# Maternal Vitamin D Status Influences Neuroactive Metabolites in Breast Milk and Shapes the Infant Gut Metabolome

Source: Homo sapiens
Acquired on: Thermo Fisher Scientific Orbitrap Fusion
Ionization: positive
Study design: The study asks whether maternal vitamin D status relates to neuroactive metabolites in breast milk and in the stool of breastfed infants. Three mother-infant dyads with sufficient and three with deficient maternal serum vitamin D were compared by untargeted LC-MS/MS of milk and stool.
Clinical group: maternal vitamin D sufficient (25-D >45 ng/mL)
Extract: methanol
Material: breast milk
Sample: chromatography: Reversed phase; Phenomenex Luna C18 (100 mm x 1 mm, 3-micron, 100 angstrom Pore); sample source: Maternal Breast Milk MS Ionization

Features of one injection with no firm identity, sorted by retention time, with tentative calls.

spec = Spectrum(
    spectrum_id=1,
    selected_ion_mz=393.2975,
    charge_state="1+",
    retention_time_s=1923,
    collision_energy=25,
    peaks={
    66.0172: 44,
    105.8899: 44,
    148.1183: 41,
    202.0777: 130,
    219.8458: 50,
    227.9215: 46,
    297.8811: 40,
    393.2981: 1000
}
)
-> Ion formula probably C22H42NaO4+. A better scan would help confirm this.

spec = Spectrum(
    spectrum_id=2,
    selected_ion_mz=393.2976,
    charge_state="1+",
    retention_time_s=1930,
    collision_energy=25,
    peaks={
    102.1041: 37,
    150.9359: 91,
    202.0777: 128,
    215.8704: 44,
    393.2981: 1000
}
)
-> Ion formula probably C22H42NaO4+. A better scan would help confirm this.

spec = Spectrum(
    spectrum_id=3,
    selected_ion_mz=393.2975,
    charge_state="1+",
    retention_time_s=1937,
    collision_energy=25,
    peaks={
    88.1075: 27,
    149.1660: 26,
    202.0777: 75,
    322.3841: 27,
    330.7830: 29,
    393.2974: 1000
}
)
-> Ion formula C22H42NaO4+; adduct and structure open. This ion alone may not settle the call.

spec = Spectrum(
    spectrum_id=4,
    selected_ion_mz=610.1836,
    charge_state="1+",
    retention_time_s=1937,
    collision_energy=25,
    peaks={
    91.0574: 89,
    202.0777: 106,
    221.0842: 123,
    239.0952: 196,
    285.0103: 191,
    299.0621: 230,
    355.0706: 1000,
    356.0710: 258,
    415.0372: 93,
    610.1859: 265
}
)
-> Reads as siloxane background ion.

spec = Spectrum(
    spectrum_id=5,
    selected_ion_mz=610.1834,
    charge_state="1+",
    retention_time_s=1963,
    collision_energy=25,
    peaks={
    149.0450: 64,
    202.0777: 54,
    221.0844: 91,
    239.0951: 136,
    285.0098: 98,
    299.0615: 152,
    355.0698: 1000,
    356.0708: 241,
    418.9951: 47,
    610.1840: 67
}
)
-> Reads as siloxane background ion.

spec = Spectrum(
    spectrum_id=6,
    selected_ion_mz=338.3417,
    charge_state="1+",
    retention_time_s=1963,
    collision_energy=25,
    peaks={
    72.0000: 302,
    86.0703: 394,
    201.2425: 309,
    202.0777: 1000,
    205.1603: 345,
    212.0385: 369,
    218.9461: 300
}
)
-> Ion formula probably C22H44NO+. A better scan would help confirm this. Much of the strong signal is not assigned to this ion.

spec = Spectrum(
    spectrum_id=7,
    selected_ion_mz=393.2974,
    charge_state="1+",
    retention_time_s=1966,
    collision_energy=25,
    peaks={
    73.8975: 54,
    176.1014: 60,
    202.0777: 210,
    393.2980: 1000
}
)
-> Ion formula probably C22H42NaO4+. A better scan would help confirm this.

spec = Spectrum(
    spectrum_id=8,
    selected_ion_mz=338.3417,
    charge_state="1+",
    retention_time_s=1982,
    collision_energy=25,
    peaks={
    69.0699: (738, "C5H9+"),
    71.0855: (387, "C5H11+"),
    81.0699: (477, "C6H9+"),
    83.0855: (844, "C6H11+"),
    95.0855: (627, "C7H11+"),
    97.1011: (980, "C7H13+"),
    109.1011: (422, "C8H13+"),
    111.1168: (504, "C8H15+"),
    121.1010: (420, "C9H13+"),
    338.3419: (1000, "C22H44NO+ precursor")
}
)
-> Ion C22H44NO+, likely [M+H]+ of C22H43NO; structure open. Likely class: Fatty Acyls.

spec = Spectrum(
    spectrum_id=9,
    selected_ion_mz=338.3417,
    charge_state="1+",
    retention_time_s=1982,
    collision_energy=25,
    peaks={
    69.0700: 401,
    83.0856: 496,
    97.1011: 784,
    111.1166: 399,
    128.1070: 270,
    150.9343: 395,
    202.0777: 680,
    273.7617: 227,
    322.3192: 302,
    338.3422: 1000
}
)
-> Ion C22H44NO+, likely [M+H]+ of C22H43NO; structure open.

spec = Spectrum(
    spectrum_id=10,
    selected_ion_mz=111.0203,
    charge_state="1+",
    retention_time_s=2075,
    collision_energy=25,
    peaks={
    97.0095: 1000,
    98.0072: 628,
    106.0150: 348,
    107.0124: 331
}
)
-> Ion formula probably C2H8O3P+. Much of the strong signal is not assigned to this ion.

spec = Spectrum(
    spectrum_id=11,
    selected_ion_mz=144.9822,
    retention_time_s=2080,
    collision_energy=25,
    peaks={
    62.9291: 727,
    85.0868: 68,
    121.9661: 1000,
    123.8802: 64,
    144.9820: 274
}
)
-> Reads as inorganic or metal-containing ion.

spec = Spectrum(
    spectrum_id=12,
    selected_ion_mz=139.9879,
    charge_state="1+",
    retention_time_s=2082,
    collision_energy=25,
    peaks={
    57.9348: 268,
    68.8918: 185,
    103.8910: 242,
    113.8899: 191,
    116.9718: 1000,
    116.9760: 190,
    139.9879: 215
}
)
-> Reads as inorganic or metal-containing ion.

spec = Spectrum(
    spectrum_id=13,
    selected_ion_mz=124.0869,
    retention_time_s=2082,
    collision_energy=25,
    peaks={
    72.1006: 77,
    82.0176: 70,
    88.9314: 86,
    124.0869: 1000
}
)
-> Ion formula probably C6H10N3+. A better scan would help confirm this.

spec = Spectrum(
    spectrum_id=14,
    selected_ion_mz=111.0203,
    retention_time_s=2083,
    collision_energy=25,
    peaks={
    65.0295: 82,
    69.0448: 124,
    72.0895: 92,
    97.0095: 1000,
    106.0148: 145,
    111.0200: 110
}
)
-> Ion formula probably C2H8O3P+. A better scan would help confirm this. Much of the strong signal is not assigned to this ion.

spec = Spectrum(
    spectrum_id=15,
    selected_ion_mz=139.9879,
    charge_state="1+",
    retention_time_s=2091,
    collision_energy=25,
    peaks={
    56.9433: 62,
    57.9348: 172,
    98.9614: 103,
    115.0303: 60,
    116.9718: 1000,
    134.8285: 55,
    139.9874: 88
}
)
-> Reads as inorganic or metal-containing ion.

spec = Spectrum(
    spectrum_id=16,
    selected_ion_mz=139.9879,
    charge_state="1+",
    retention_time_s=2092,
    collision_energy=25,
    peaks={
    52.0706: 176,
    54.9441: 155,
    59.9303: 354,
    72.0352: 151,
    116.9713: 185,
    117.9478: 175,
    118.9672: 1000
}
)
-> Reads as inorganic or metal-containing ion.

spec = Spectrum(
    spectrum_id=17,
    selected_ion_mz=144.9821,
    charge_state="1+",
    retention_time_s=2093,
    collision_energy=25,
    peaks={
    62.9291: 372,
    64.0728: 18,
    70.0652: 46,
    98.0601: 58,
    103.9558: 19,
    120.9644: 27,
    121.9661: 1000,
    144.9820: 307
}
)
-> Reads as inorganic or metal-containing ion.

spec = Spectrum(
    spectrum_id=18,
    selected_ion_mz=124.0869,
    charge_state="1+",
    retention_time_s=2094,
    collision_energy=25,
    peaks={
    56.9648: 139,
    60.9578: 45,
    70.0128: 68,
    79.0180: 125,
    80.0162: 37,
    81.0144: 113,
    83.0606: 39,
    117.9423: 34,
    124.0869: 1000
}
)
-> Ion formula probably C6H10N3+. A better scan would help confirm this.

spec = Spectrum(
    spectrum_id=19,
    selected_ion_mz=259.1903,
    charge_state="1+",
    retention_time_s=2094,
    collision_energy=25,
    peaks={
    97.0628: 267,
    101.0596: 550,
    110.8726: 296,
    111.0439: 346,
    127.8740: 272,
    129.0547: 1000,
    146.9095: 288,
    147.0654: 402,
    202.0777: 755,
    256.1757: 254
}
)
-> Ion formula C14H27O4+; adduct and structure open. A better scan would help confirm this. Much of the strong signal is not assigned to this ion.

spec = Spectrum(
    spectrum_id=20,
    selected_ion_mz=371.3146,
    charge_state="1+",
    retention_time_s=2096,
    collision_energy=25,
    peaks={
    71.0855: (144, "C5H11+"),
    101.0596: (485, "C5H9O2+"),
    102.0630: 143,
    111.0440: (568, "C6H7O2+"),
    112.0474: 234,
    129.0546: (1000, "C6H9O3+"),
    130.0579: 421,
    147.0651: (856, "C6H11O4+"),
    148.0684: 404,
    149.0695: 87
}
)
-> [M+H]+ of C22H42O4; probably Di(2-ethylhexyl) adipate, CCCCC(CC)COC(=O)CCCCC(=O)OCC(CC)CCCC or a near isomer. Likely class: Fatty Acyls.
Candidates for C22H42O4 [M+H]+, with the chance of each: Di(2-ethylhexyl) adipate, CCCCC(CC)COC(=O)CCCCC(=O)OCC(CC)CCCC 0.44 | none of these 0.56

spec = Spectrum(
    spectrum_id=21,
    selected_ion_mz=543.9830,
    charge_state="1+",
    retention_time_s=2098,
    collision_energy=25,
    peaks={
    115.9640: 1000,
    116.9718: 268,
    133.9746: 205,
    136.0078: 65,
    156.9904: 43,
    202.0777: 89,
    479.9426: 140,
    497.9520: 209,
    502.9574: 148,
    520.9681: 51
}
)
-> Reads as inorganic or metal-containing ion.

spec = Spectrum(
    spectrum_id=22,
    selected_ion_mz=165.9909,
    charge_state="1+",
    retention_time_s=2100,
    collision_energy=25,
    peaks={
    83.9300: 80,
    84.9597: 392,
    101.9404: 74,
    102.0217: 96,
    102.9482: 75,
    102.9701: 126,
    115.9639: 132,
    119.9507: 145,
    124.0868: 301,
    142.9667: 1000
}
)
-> Reads as inorganic or metal-containing ion.

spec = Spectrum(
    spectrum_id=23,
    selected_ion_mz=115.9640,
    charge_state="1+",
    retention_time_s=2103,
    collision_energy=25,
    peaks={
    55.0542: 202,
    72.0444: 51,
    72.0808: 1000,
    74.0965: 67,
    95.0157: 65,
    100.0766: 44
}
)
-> No annotation.

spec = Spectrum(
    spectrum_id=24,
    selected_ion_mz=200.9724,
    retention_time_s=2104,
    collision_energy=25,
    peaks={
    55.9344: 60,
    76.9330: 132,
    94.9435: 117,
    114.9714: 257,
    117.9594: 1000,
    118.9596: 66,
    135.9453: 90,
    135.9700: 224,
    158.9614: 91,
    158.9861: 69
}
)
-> Reads as inorganic or metal-containing ion.

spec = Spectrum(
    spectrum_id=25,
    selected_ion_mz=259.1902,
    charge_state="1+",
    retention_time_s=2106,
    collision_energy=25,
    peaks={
    55.0543: (118, "C4H7+"),
    57.0700: (157, "C4H9+"),
    71.0856: (163, "C5H11+"),
    83.0493: (98, "C5H7O+"),
    101.0596: (686, "C5H9O2+"),
    111.0440: (699, "C6H7O2+"),
    129.0546: (1000, "C6H9O3+"),
    147.0650: (583, "C6H11O4+"),
    202.0777: 167,
    223.8496: 67
}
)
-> [M+H]+ of C14H26O4; probably Mono(2-ethylhexyl) adipate, CCCCC(CC)COC(=O)CCCCC(=O)O or a near isomer. Likely class: Fatty Acyls.
Candidates for C14H26O4 [M+H]+, with the chance of each: Mono(2-ethylhexyl) adipate, CCCCC(CC)COC(=O)CCCCC(=O)O 0.20 | Diisobutyl adipate, CC(C)COC(=O)CCCCC(=O)OCC(C)C 0.04 | none of these 0.76

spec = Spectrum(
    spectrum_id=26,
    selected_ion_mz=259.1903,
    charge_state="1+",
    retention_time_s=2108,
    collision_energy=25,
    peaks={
    71.0856: (273, "C5H11+"),
    86.0817: 165,
    101.0597: (729, "C5H9O2+"),
    111.0441: (765, "C6H7O2+"),
    120.8839: 141,
    129.0546: (1000, "C6H9O3+"),
    147.0650: (572, "C6H11O4+"),
    202.0777: 423,
    252.8761: 134
}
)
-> [M+H]+ of C14H26O4; probably Mono(2-ethylhexyl) adipate, CCCCC(CC)COC(=O)CCCCC(=O)O or a near isomer. Likely class: Fatty Acyls.
Candidates for C14H26O4 [M+H]+, with the chance of each: Mono(2-ethylhexyl) adipate, CCCCC(CC)COC(=O)CCCCC(=O)O 0.20 | Diisobutyl adipate, CC(C)COC(=O)CCCCC(=O)OCC(C)C 0.04 | none of these 0.76

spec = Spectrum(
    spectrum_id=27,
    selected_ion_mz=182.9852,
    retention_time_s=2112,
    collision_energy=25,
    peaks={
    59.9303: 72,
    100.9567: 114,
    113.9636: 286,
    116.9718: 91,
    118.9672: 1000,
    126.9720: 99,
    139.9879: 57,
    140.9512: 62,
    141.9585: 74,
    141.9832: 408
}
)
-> Reads as inorganic or metal-containing ion.

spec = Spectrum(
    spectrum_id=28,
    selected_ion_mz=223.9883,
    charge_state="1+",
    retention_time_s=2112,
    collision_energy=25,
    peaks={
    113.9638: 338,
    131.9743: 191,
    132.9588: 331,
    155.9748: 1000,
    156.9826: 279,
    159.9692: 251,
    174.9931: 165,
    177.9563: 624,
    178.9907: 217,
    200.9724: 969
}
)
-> Reads as inorganic or metal-containing ion.

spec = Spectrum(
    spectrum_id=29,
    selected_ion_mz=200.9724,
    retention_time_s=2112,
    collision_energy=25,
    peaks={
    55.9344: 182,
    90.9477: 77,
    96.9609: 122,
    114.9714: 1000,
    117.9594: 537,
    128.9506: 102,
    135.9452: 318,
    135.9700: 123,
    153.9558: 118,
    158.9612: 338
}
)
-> Reads as inorganic or metal-containing ion.

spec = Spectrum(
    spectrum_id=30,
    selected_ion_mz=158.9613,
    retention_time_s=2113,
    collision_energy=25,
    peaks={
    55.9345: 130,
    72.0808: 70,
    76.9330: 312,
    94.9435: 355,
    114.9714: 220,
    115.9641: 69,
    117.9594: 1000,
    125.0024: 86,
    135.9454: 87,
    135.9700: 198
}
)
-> Reads as inorganic or metal-containing ion.

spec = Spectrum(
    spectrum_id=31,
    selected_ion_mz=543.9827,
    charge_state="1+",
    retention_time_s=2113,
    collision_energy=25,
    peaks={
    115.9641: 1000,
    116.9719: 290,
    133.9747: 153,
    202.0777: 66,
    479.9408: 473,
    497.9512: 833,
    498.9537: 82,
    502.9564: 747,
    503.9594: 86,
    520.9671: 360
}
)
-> Reads as inorganic or metal-containing ion.

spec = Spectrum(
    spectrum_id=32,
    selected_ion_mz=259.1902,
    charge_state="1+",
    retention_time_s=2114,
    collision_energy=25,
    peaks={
    55.0543: (119, "C4H7+"),
    57.0699: (147, "C4H9+"),
    71.0856: (120, "C5H11+"),
    101.0596: (764, "C5H9O2+"),
    111.0441: (756, "C6H7O2+"),
    129.0546: (1000, "C6H9O3+"),
    147.0651: (650, "C6H11O4+"),
    202.0777: 139,
    212.9513: 83,
    225.8868: 90
}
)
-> [M+H]+ of C14H26O4; probably Mono(2-ethylhexyl) adipate, CCCCC(CC)COC(=O)CCCCC(=O)O or a near isomer.
Candidates for C14H26O4 [M+H]+, with the chance of each: Mono(2-ethylhexyl) adipate, CCCCC(CC)COC(=O)CCCCC(=O)O 0.20 | Diisobutyl adipate, CC(C)COC(=O)CCCCC(=O)OCC(C)C 0.04 | none of these 0.76

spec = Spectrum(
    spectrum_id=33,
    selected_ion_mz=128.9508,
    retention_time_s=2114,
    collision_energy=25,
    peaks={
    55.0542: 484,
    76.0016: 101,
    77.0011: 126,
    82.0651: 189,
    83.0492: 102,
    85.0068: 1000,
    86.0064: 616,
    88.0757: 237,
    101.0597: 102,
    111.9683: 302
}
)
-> No annotation.

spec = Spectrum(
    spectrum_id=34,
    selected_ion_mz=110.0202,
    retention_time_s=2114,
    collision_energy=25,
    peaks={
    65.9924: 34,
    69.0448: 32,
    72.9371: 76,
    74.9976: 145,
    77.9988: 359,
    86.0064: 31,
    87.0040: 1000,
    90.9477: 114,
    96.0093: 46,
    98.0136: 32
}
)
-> Probably not a sample metabolite as such: magnesium adduct ion, MgC2H4N3O+. A better scan would help confirm this.
